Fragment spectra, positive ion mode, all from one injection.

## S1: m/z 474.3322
64.9777	6
80.9481	6
81.0336	16	C5H5O+
81.0700	6	C6H9+
91.8889	18
93.9306	6
95.0492	6	C6H7O+
95.0854	12	C7H11+
114.0663	100	C4H8N3O+
120.0394	7
210.7853	6
254.0682	6
301.2527	11	C21H33O+
346.7245	6
414.3119	22	C25H40N3O2+ (loss of C2H4O2)
448.2178	6
Call: Best ion formula, uncertain: C27H44N3O4+. Confidence 0.64. Observed at 5.2 min.

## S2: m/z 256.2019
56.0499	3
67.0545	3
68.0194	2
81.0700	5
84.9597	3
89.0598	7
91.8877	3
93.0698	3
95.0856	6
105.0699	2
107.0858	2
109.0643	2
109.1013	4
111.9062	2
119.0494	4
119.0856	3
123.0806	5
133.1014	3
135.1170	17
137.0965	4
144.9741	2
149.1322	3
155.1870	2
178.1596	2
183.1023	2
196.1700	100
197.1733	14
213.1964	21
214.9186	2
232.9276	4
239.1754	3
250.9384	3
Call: Formula candidates: C13H26N3O2+ 0.88. If right, neutral C13H25N3O2, [M+H]+. If C13H26N3O2+: fragments: 213.1964 C12H25N2O+, 196.1700 C12H22NO+, 135.1170 C10H15+, 123.0806 C8H11O+, 119.0494 C8H7O+, 95.0856 C7H11+, 81.0700 C6H9+. Losses from the precursor: HNCO to 213.1964. Observed at 3.1 min.

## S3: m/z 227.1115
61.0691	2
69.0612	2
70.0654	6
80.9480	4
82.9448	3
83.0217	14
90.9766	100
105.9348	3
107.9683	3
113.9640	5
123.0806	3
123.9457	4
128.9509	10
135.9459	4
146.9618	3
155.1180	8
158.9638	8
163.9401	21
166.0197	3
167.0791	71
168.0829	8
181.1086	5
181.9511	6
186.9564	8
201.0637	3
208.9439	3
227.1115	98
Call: Low-mass fragments fit 70.0654 C4H8N+. Observed at 0.5 min.

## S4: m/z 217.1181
58.9816	3
60.0811	4	C3H10N+
65.0424	3
70.0654	52	C4H8N+
80.9480	33
82.9450	10
85.0285	22	C4H5O2+
87.0440	4
90.9766	14
105.0701	4	C8H9+
112.0758	100	C6H10NO+
113.0791	5
113.9637	4
128.9510	5
129.1021	5	C6H13N2O+ (loss of C3H4O3)
141.0014	4
157.0972	19	C7H13N2O2+ (loss of C2H4O2)
175.1080	15	C7H15N2O3+ (loss of C2H2O)
176.9721	11
184.1087	13
200.0101	4
Call: Tentatively 2,5-Bis(acetylamino)pentanoic acid, CC(=O)NCCCC(NC(C)=O)C(=O)O (C9H16N2O4, [M+H]+). Likely class: Carboxylic acids and derivatives. Confidence 0.52. Observed at 0.4 min.
Ranked candidates for C9H16N2O4 [M+H]+: 2,5-Bis(acetylamino)pentanoic acid, CC(=O)NCCCC(NC(C)=O)C(=O)O (0.52); not listed (0.48)

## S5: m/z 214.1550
56.0499	5	C3H6N+
84.9596	9
88.0756	12	C4H10NO+
109.1014	14	C8H13+
129.9867	6
135.1174	6
137.0963	12	C9H13O+ (loss of CH7N3O)
151.1767	5
154.1227	100	C9H16NO+ (loss of CH4N2O)
155.1263	8
171.1492	40	C9H19N2O+ (loss of HNCO)
172.9774	6
183.0619	5
192.9773	7
Call: Ion C10H20N3O2+, likely [M+H]+ of C10H19N3O2; structure open. Confidence 0.88. Observed at 1.8 min.

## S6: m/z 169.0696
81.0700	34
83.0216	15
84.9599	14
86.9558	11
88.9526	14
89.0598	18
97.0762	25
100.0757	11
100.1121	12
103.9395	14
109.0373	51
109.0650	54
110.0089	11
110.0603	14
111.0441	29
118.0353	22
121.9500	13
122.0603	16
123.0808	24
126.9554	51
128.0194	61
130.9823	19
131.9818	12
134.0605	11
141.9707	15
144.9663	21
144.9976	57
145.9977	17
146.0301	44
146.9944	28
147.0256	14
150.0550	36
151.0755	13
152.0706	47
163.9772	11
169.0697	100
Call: Low-mass fragments fit 123.0808 C8H11O+, 109.0650 C7H9O+, 100.0757 C5H10NO+, 89.0598 C4H9O2+, 81.0700 C6H9+. Often a marker: 89.0598 (polyethylene glycol unit); isomers are possible. Observed at 0.3 min.

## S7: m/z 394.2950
55.0547	17	C4H7+
57.0703	52	C4H9+
67.0546	30	C5H7+
69.0701	36	C5H9+
71.0858	36	C5H11+
81.0700	76	C6H9+
83.0493	16	C5H7O+
83.0856	29	C6H11+
85.1012	29	C6H13+
89.0597	100
91.8885	14
93.0698	14	C7H9+
95.0854	51	C7H11+
97.1012	18	C7H13+
105.0698	12	C8H9+
107.0855	23	C8H11+
109.1013	34	C8H13+
119.0856	23	C9H11+
121.1013	33	C9H13+
123.0806	12	C8H11O+
123.1168	17	C9H15+
133.0861	73
133.1015	26	C10H13+
135.1171	19	C10H15+
137.1327	16	C10H17+
145.1014	29	C11H13+
147.1170	18	C11H15+
149.1326	16	C11H17+
159.1166	20	C12H15+
195.1230	98
219.2104	15	C16H27+
271.2423	19	C20H31+
299.2373	17	C21H31O+ (loss of C2H9NO3)
317.2475	30	C21H33O2+ (loss of C2H7NO2)
335.2574	25	C21H35O3+ (loss of C2H5NO)
377.3263	15
Call: Best ion formula, uncertain: C23H40NO4+. Confidence 0.63. Observed at 6.8 min.

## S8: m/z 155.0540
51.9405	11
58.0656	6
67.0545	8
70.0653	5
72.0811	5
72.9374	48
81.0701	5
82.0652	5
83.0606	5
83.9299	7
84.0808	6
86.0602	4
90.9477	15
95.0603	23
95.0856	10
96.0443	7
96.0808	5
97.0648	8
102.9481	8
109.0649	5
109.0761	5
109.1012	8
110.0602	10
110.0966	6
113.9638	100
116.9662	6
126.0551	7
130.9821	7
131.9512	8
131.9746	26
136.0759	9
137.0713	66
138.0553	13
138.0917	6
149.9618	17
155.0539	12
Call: Best ion formula, uncertain: C3H8N4NaO2+. The call may need more than this one scan. Much of the strong signal is not assigned to this ion. Observed at 0.3 min.

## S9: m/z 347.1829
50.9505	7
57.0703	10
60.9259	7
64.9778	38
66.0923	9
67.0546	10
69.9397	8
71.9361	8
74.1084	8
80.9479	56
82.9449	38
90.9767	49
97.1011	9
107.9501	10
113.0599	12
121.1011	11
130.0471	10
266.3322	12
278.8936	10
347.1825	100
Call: Low-mass fragments fit 121.1011 C9H13+, 113.0599 C6H9O2+, 97.1011 C7H13+, 67.0546 C5H7+, 57.0703 C4H9+. Observed at 5.6 min.

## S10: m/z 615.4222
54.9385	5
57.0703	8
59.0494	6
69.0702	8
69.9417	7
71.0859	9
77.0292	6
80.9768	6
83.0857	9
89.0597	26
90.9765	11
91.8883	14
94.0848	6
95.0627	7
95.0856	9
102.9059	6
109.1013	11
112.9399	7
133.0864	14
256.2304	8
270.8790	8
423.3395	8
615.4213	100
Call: Low-mass fragments fit 133.0864 C6H13O3+, 109.1013 C8H13+, 95.0856 C7H11+, 89.0597 C4H9O2+, 83.0857 C6H11+, 71.0859 C5H11+, 69.0702 C5H9+, 59.0494 C3H7O+, 57.0703 C4H9+. Often a marker: 133.0864 (polyethylene glycol unit), 89.0597 (polyethylene glycol unit); isomers are possible. Observed at 6.9 min.

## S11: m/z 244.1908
55.0547	4	C4H7+
69.0702	9	C5H9+
81.0700	16	C6H9+
83.0856	13	C6H11+
90.9766	12
91.8873	4
91.8899	5
95.0854	21	C7H11+
97.1012	10	C7H13+
99.0804	6	C6H11O+
107.0855	12	C8H11+
107.9668	43
109.0648	7	C7H9O+
121.1013	12	C9H13+
123.0805	5	C8H11O+
123.1167	6	C9H15+
133.1014	7	C10H13+
135.1168	7	C10H15+
144.8401	4
147.1170	8	C11H15+ (loss of C2H11NO3)
163.1480	14	C12H19+ (loss of CH7NO3)
167.1064	5	C10H15O2+ (loss of C3H11NO)
169.0859	12
180.1748	27	C12H22N+ (loss of CH2O2 + H2O)
181.1590	5	C12H21O+ (loss of CH5NO2)
191.1795	8
193.1230	5
198.1849	4	C12H24NO+ (loss of CH2O2)
208.1700	10	C13H22NO+ (loss of 2 H2O)
209.1542	5	C13H21O2+ (loss of H2O + NH3)
209.1896	5
226.1800	100	C13H24NO2+ (loss of H2O)
226.2167	8
227.1836	7
227.2007	7
229.8264	5
Call: Tentatively N-Undecanoylglycine, CCCCCCCCCCC(=O)NCC(=O)O or a related isomer (C13H25NO3, [M+H]+). Likely class: Carboxylic acids and derivatives. Confidence 0.52. Observed at 5.1 min.
Ranked candidates for C13H25NO3 [M+H]+: N-Undecanoylglycine, CCCCCCCCCCC(=O)NCC(=O)O (0.52); not listed (0.48)

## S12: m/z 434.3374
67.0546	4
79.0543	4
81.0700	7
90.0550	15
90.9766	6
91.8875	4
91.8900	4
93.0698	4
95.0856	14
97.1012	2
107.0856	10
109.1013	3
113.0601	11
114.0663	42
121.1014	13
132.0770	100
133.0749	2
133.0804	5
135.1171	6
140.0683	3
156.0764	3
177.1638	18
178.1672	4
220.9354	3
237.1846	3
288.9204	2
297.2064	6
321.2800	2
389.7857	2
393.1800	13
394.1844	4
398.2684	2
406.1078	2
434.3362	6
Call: Formula candidates: C25H44N3O3+ 0.66. If right, neutral C25H43N3O3, [M+H]+. If C25H44N3O3+: main product ions: 177.1638 C13H21+, 135.1171 C10H15+, 132.0770 C4H10N3O2+, 121.1014 C9H13+, 114.0663 C4H8N3O+, 113.0601 C6H9O2+, 107.0856 C8H11+, 95.0856 C7H11+, 93.0698 C7H9+, 90.0550 C3H8NO2+, 81.0700 C6H9+, 79.0543 C6H7+, 67.0546 C5H7+. Observed at 5.3 min.

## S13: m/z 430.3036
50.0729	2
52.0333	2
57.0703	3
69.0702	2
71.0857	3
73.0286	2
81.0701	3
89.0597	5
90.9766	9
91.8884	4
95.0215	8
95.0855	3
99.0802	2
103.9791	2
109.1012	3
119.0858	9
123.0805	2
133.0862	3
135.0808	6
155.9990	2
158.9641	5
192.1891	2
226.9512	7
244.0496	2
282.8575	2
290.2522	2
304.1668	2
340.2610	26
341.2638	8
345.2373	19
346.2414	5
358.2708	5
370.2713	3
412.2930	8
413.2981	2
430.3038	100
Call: Losses from the precursor: H2O to 412.2930. Low-mass fragments fit 135.0808 C9H11O+, 133.0862 C6H13O3+, 123.0805 C8H11O+, 119.0858 C9H11+, 109.1012 C8H13+, 99.0802 C6H11O+, 95.0855 C7H11+, 89.0597 C4H9O2+, 81.0701 C6H9+, 73.0286 C3H5O2+, 71.0857 C5H11+, 69.0702 C5H9+, 57.0703 C4H9+. Often a marker: 89.0597 (polyethylene glycol unit); isomers are possible. Observed at 5.9 min.

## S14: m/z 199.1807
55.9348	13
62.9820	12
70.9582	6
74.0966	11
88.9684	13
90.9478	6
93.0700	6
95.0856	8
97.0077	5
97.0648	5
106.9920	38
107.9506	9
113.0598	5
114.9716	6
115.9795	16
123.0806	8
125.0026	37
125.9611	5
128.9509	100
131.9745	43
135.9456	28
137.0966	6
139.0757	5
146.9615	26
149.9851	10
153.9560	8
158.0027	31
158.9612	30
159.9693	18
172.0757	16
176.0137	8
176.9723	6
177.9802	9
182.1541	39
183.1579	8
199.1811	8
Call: Best ion formula, uncertain: C11H23N2O+. Another ion of the same compound would help confirm this. Much of the strong signal is not assigned to this ion. Observed at 2.8 min.

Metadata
Sample origin: Homo sapiens
Mass spectrometer: Q Exactive
Clinical group: schizophrenia
Method: positive mode, Q Exactive
Material: stool
Project: Schizophrenia and aging study
